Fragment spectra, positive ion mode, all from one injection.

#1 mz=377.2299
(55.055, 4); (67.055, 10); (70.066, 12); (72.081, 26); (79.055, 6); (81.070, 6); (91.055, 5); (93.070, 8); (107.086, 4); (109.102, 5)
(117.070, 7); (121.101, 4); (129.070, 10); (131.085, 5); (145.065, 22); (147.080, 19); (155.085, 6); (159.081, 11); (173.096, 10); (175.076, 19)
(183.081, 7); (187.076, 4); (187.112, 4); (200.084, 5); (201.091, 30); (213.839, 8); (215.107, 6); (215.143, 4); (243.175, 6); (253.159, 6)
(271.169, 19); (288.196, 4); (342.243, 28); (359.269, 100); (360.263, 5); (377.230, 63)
Small ions: 155.085 C12H11+, 129.070 C10H9+, 117.070 C9H9+, 93.070 C7H9+, 81.070 C6H9+, 79.055 C6H7+, 72.081 C4H10N+, 70.066 C4H8N+, 67.055 C5H7+. Formula: undetermined. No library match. The spectrum may be mixed. Elutes at 6.0 min. Energy setting: 40.

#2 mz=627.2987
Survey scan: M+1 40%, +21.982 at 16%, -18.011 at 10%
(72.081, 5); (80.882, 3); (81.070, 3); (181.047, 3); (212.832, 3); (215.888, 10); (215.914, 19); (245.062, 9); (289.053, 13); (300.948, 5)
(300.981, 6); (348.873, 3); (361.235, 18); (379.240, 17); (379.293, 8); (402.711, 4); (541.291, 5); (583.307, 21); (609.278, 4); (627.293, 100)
Small ions: 81.070 C6H9+, 72.081 C4H10N+. Formula: undetermined. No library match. Elutes at 6.0 min. Energy setting: 40.

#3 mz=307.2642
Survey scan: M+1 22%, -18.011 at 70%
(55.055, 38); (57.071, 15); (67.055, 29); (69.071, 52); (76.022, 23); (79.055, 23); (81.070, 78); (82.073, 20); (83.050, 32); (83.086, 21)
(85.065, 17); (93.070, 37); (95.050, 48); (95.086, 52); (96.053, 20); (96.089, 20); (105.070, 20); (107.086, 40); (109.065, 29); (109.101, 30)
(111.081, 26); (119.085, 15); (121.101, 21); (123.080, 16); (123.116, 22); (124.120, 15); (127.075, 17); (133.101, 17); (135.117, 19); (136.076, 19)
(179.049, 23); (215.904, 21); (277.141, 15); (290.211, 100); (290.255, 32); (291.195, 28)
Ion formula probably C20H35O2+. (p = 0.79). Elutes at 6.0 min. Energy setting: 40.
Peak assignments: 135.117: C10H15+; 133.101: C10H13+; 127.075: C7H11O2+; 123.116: C9H15+; 123.080: C8H11O+; 121.101: C9H13+; 119.085: C9H11+; 111.081: C7H11O+; 109.101: C8H13+; 109.065: C7H9O+; 107.086: C8H11+; 105.070: C8H9+; 95.086: C7H11+; 95.050: C6H7O+; 93.070: C7H9+; 85.065: C5H9O+; 83.086: C6H11+; 83.050: C5H7O+; 81.070: C6H9+; 79.055: C6H7+; 69.071: C5H9+; 67.055: C5H7+; 57.071: C4H9+; 55.055: C4H7+

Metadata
Species: Triticum aestivum
Acquired on: Thermo Q Exactive HF-X Orbitrap
Material: grain
Extract: 80% methanol
Strain: Zhoumai 22
Method: positive polarity, C18
This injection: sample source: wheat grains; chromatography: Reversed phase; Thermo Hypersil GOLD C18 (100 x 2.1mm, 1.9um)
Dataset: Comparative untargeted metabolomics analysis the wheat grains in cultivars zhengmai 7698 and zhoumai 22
